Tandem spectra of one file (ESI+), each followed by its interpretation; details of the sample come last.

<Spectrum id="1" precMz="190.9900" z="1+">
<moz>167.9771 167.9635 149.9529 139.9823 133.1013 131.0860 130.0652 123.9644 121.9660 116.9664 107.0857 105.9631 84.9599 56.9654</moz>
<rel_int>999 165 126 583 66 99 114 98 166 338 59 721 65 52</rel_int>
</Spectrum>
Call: No annotation. Retention time: 0.8 min.

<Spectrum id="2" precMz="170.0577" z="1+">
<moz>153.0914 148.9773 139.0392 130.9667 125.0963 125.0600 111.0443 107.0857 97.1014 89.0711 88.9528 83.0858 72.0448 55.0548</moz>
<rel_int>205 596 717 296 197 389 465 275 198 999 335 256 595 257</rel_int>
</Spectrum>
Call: Ion formula C9H9NNaO+; adduct and structure open. Another ion of the same compound would help confirm this. Much of the strong signal is not assigned to this ion. Retention time: 1.1 min.

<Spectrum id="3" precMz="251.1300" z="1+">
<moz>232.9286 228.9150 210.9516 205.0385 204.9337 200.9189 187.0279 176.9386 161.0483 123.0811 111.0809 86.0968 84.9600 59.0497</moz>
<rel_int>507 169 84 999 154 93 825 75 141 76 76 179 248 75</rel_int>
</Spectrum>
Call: By mass alone: 123.0811 C8H11O+, 111.0809 C7H11O+, 86.0968 C5H12N+, 59.0497 C3H7O+. Possible markers: 86.0968 (leucine or isoleucine immonium). Retention time: 1.1 min.

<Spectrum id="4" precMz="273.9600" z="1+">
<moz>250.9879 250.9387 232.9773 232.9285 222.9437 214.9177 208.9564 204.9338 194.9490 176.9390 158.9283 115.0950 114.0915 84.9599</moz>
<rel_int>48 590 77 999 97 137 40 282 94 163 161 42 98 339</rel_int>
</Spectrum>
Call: Reads as inorganic or metal-containing ion. Retention time: 1.1 min.

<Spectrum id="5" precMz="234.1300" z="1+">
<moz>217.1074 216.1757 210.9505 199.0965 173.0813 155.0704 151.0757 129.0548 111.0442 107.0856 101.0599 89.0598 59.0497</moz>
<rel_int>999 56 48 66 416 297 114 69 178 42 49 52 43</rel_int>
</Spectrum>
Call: No confident match or formula. Retention time: 2.4 min.

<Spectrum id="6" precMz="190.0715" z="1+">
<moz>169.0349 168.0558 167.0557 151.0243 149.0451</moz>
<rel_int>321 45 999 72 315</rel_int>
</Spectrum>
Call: Reads as siloxane background ion. Retention time: 2.5 min.

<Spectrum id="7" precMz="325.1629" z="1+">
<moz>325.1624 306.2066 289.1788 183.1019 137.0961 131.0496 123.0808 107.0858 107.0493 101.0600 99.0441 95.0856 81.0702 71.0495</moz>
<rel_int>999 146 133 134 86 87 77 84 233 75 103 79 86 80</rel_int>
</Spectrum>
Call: Ion formula probably C15H26NaO6+. Another ion of the same compound would help confirm this. Retention time: 3.2 min.
Annotated peaks: 325.1624 = precursor; 183.1019 = C10H15O3+; 137.0961 = C9H13O+; 131.0496 = C9H7O+; 123.0808 = C8H11O+; 107.0858 = C8H11+; 107.0493 = C7H7O+; 101.0600 = C5H9O2+; 99.0441 = C5H7O2+; 95.0856 = C7H11+; 81.0702 = C6H9+; 71.0495 = C4H7O+

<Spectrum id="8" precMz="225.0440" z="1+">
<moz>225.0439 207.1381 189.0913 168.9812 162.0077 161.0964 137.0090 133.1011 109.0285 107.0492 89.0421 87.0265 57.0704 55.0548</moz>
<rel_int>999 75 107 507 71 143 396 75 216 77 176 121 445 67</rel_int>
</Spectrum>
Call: Ranked ion formulas (unconfirmed): C8H9N4O2S+ (score 0.68, explains 64%). If right, neutral C8H8N4O2S, [M+H]+. If C8H9N4O2S+: main product ions: 168.9812 C4HN4O2S+, 137.0090 C4HN4O2+, 109.0285 C6H5O2+, 87.0265 C4H7S+, 55.0548 C4H7+. Neutral losses: C4H8 to 168.9812. Retention time: 3.6 min.

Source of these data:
Organism: Homo sapiens
Mass spectrometer: Q Exactive
Study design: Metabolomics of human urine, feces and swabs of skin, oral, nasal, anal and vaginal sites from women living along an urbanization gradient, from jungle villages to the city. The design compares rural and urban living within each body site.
This injection: material: nasal cavity; clinical group: healthy; method: C18 positive ESI, Q Exactive; extract: ethanol-water (9:1)
Data set: Amerindians UrbanizationGradient
